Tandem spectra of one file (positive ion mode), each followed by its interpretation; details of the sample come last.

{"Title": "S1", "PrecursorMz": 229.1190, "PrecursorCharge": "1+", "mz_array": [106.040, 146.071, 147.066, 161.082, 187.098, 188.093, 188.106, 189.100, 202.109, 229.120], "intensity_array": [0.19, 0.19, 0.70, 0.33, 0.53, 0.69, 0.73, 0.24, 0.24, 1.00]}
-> Best ion formula, uncertain: C11H13N6+. Estimated probability 0.57. RT = 8.4 min.
Fragment ions: 106.040 C5H4N3+ | 146.071 C8H8N3+ | 147.066 C7H7N4+ | 161.082 C8H9N4+ | 187.098 C10H11N4+ | 188.093 C9H10N5+ | 188.106 C10H12N4+• | 189.100 C9H11N5+• | 202.109 C10H12N5+ | 229.120 precursor

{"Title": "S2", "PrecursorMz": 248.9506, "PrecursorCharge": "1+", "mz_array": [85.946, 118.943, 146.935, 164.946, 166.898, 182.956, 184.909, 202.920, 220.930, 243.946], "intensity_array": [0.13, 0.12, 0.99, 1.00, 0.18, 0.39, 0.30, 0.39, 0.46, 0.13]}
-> Likely inorganic or metal-containing ion. Estimated probability 0.80. RT = 8.4 min

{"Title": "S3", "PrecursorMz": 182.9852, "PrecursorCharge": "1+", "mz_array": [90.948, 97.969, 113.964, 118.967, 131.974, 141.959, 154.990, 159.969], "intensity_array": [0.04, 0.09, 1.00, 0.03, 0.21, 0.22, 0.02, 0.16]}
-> Likely inorganic or metal-containing ion. Estimated probability 0.80. RT = 8.4 min

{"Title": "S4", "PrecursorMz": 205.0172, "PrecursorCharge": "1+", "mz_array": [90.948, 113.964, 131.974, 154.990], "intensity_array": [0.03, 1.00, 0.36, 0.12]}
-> Likely inorganic or metal-containing ion. Estimated probability 0.80. RT = 8.5 min

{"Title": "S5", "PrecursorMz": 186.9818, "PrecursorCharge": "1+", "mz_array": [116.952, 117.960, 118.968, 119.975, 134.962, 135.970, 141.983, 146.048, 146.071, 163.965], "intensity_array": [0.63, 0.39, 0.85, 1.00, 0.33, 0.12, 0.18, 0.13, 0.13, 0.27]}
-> Likely inorganic or metal-containing ion. Estimated probability 0.80. RT = 8.5 min

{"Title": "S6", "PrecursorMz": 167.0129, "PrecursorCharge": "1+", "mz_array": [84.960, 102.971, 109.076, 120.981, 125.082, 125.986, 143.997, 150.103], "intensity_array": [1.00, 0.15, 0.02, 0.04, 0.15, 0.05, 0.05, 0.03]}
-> Likely inorganic or metal-containing ion. Estimated probability 0.80. RT = 8.5 min

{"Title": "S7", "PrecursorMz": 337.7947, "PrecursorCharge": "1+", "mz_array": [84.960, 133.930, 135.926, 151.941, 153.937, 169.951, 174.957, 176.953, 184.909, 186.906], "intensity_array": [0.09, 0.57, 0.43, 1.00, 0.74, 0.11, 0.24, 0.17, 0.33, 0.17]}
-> Likely inorganic or metal-containing ion. Estimated probability 0.80. RT = 8.5 min

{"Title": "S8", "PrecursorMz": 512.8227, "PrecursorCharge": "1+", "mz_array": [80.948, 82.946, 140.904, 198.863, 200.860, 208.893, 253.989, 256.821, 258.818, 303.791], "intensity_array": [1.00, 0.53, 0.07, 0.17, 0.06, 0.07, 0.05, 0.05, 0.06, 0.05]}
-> Likely inorganic or metal-containing ion. Estimated probability 0.65. RT = 8.5 min

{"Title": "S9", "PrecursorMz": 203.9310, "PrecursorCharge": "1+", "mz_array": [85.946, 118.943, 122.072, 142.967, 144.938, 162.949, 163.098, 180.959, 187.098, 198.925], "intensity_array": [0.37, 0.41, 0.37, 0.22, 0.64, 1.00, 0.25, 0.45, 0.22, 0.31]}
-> Likely inorganic or metal-containing ion. Estimated probability 0.80. RT = 8.5 min

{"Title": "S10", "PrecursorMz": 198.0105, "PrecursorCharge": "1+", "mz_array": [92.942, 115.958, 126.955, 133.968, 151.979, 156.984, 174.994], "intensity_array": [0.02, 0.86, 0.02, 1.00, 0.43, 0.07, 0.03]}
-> Likely inorganic or metal-containing ion. Estimated probability 0.80. RT = 8.5 min

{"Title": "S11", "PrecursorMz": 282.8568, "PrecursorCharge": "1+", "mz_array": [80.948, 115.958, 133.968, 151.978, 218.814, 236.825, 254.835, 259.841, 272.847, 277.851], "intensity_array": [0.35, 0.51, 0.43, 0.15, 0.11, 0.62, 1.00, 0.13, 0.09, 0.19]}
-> Likely inorganic or metal-containing ion. Estimated probability 0.65. RT = 8.5 min

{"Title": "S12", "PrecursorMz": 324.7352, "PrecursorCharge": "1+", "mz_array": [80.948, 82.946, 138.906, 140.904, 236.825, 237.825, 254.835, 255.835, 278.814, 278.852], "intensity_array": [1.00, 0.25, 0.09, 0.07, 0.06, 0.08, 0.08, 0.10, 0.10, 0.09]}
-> Likely inorganic or metal-containing ion. Estimated probability 0.80. RT = 8.5 min

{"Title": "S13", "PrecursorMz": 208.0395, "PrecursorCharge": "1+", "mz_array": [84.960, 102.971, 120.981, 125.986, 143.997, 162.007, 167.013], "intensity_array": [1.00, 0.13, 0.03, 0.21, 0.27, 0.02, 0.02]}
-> Likely calcium adduct ion: CaC7H10N3O2+. Estimated probability 0.80. RT = 8.6 min

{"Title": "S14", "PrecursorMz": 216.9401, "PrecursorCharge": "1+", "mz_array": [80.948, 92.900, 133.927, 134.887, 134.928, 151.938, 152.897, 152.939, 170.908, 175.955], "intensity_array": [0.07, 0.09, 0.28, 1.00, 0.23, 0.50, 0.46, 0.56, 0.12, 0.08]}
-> Likely inorganic or metal-containing ion. Estimated probability 0.65. RT = 8.6 min

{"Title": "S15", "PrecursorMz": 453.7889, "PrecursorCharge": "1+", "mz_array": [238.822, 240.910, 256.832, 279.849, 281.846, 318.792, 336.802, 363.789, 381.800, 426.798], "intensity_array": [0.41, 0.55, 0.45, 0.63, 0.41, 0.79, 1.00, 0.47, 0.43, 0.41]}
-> Likely inorganic or metal-containing ion. Estimated probability 0.65. RT = 8.6 min

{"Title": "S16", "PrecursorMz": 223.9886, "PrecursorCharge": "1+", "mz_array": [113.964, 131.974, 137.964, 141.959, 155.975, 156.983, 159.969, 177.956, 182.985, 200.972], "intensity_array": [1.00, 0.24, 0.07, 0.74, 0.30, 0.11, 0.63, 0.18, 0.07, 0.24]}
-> Likely inorganic or metal-containing ion. Estimated probability 0.80. RT = 8.6 min

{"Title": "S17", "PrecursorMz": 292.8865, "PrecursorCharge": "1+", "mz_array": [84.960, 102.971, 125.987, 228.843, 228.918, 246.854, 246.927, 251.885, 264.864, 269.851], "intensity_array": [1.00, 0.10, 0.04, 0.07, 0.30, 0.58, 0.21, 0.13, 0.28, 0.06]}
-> Likely inorganic or metal-containing ion. Estimated probability 0.80. RT = 8.6 min

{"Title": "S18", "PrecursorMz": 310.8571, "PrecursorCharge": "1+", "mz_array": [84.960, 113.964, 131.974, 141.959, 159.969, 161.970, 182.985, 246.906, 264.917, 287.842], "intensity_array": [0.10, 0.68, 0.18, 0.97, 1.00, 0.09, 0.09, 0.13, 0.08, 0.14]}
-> Likely inorganic or metal-containing ion. Estimated probability 0.80. RT = 8.6 min

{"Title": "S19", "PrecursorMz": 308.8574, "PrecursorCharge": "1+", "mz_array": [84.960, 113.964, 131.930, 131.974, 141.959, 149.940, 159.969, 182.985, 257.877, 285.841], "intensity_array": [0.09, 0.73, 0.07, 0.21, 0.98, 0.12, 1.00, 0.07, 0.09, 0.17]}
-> Likely inorganic or metal-containing ion. Estimated probability 0.80. RT = 8.6 min

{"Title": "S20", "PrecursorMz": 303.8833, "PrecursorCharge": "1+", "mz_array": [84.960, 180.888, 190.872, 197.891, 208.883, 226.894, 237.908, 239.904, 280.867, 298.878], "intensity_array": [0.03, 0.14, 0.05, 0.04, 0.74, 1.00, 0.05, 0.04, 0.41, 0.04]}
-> Likely inorganic or metal-containing ion. Estimated probability 0.80. RT = 8.6 min

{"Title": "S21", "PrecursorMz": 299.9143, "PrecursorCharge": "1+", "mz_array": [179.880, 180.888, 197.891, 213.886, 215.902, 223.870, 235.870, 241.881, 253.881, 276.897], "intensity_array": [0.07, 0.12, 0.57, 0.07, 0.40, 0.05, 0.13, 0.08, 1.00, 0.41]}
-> Likely inorganic or metal-containing ion. Estimated probability 0.80. RT = 8.6 min

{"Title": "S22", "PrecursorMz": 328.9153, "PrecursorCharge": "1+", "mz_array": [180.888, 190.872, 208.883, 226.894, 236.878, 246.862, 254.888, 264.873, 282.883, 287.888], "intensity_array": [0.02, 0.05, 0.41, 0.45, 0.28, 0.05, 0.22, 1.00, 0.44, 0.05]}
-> Likely inorganic or metal-containing ion. Estimated probability 0.80. RT = 8.6 min

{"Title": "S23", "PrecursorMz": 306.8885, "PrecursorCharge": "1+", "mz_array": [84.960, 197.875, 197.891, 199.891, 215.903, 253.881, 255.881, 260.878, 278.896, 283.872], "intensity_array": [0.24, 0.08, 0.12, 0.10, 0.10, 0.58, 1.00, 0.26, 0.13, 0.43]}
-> Likely inorganic or metal-containing ion. Estimated probability 0.80. RT = 8.6 min

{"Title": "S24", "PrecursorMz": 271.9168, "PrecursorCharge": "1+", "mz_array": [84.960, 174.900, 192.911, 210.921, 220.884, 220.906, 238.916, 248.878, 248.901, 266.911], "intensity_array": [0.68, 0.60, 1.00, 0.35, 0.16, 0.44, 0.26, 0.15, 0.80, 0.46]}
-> Likely inorganic or metal-containing ion. Estimated probability 0.80. RT = 8.6 min

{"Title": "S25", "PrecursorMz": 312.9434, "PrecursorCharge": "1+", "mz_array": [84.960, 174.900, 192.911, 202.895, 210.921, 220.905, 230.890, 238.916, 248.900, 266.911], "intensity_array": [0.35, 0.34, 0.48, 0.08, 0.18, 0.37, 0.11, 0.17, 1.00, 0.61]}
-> Likely inorganic or metal-containing ion. Estimated probability 0.80. RT = 8.6 min

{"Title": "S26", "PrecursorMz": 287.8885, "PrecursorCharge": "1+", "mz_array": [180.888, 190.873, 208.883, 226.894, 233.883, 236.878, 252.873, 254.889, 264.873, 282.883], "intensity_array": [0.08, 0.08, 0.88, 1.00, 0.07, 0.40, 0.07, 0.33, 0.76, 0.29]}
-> Likely inorganic or metal-containing ion. Estimated probability 0.80. RT = 8.6 min

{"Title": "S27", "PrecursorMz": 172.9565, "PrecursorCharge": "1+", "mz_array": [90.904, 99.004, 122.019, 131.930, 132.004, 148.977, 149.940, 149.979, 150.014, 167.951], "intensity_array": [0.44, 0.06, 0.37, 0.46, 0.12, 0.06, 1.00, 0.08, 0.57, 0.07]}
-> Likely inorganic or metal-containing ion. Estimated probability 0.80. RT = 8.6 min

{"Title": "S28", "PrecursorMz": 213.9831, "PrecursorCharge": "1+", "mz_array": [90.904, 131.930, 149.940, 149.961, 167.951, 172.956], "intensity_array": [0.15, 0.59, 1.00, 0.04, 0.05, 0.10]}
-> Likely inorganic or metal-containing ion. Estimated probability 0.80. RT = 8.6 min

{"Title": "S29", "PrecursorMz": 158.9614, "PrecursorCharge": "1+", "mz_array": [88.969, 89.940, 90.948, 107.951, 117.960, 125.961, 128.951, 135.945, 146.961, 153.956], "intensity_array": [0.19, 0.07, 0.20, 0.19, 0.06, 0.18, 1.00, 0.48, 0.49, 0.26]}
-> Likely inorganic or metal-containing ion. Estimated probability 0.80. RT = 8.6 min

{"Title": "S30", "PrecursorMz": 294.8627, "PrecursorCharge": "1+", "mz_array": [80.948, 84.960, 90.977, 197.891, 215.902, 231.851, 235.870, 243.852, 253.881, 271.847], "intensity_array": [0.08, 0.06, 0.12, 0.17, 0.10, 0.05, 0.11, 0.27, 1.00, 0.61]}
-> Likely inorganic or metal-containing ion. Estimated probability 0.80. RT = 8.6 min

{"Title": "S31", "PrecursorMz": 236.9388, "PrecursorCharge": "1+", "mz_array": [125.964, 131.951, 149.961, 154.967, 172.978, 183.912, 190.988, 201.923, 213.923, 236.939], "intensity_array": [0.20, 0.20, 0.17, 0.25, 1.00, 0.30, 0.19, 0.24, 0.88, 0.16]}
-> Likely inorganic or metal-containing ion. Estimated probability 0.80. RT = 8.6 min

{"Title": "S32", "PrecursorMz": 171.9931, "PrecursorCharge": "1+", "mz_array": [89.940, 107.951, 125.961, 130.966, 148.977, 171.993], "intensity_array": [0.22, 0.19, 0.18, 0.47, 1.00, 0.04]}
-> Likely inorganic or metal-containing ion. Estimated probability 0.80. RT = 8.6 min

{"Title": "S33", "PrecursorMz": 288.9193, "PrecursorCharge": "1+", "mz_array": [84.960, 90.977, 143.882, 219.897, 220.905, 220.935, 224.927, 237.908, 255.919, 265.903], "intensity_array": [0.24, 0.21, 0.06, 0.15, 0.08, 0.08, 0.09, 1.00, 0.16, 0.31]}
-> Likely inorganic or metal-containing ion. Estimated probability 0.80. RT = 8.7 min

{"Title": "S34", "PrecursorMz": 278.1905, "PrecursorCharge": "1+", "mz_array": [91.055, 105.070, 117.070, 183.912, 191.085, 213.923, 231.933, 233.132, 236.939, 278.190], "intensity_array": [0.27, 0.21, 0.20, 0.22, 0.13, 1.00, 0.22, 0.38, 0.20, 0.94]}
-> Ion formula C20H24N+; adduct and structure open. RT = 8.7 min

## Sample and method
Acquired on: Q Exactive
Preparation in this study: PPL solid-phase extracts of seawater, native spray infusion with iron addition, Q Exactive mass spectrometer.
This injection: method: native spray with iron addition, Q Exactive; run type: pooled QC
Data set: CCE 2017 Functional Metabolomics (Native Spray - Iron Addition)
Accession: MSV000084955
